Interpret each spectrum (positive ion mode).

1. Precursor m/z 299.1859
strong (>30%): 123.081 [C8H11O+] 149.133 [C11H17+]
medium (5-30%): 57.034 [C3H5O+] 81.071 [C6H9+] 93.071 [C7H9+] 95.086 [C7H11+] 107.086 [C8H11+] 109.102 [C8H13+] 111.081 [C7H11O+] 121.102 [C9H13+] 123.117 [C9H15+] 133.102 [C10H13+] 147.117 [C11H15+] 148.121 150.136 178.168 187.149 [C14H19+] 188.152 205.123 [C13H17O2+] 205.159 [C14H21O+] 206.163 217.159 [C15H21O+] 223.134 [C13H19O3+] 223.169 224.173 235.170 [C15H23O2+] 245.155 [C16H21O2+] 263.165 [C16H23O3+]
Annotation: C16H27O5+; most likely C16H26O5 as [M+H]+. No structure assigned. (p = 0.78). It comes off at 14.6 min.

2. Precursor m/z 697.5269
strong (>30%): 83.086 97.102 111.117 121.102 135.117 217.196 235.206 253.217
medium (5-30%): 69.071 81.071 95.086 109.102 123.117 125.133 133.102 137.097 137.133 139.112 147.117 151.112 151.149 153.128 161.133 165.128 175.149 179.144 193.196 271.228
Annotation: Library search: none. Ranked ion formulas (unconfirmed): C40H73O9+ (100% of fragment height). Top candidate: [M+H]+ of C40H72O9. Assuming C40H73O9+: peaks explained: 271.228 C16H31O3+, 253.217 C16H29O2+, 235.206 C16H27O+, 217.196 C16H25+, 193.196 C14H25+, 179.144 C12H19O+, 175.149 C13H19+, 165.128 C11H17O+, 161.133 C12H17+, 153.128 C10H17O+, 151.149 C11H19+, 151.112 C10H15O+, 147.117 C11H15+, 139.112 C9H15O+, 137.133 C10H17+, 137.097 C9H13O+, 135.117 C10H15+, 133.102 C10H13+, 125.133 C9H17+, 123.117 C9H15+, 121.102 C9H13+, 111.117 C8H15+, 109.102 C8H13+, 97.102 C7H13+, 95.086 C7H11+, 83.086 C6H11+, 81.071 C6H9+, 69.071 C5H9+. It comes off at 14.6 min.

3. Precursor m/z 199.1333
strong (>30%): 123.081 [C8H11O+] 135.117 [C10H15+] 140.047 181.123 [C11H17O2+]
medium (5-30%): 55.055 [C4H7+] 57.035 [C3H5O+] 57.071 [C4H9+] 67.055 [C5H7+] 69.071 [C5H9+] 79.055 [C6H7+] 81.071 [C6H9+] 83.086 [C6H11+] 85.066 [C5H9O+] 93.071 [C7H9+] 95.050 [C6H7O+] 95.086 [C7H11+] 97.065 [C6H9O+] 97.102 [C7H13+] 107.086 [C8H11+] 109.102 [C8H13+] 111.117 [C8H15+] 121.102 [C9H13+] 123.045 139.112 [C9H15O+] 153.128 [C10H17O+] 155.071 [C8H11O3+] 163.112 [C11H15O+] 181.051
Annotation: C11H19O3+; most likely C11H18O3 as [M+H]+. No structure assigned. (p = 0.88). It comes off at 14.6 min.

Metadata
Organism or sample type: Mus musculus
Instrument: Q-Exactive
Study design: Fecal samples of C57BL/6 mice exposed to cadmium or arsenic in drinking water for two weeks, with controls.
Time: 2 weeks exposure
Medium: drinking water
Strain: C57BL/6
Material: feces
Method: nanoLC Q-Exactive positive DDA
Project: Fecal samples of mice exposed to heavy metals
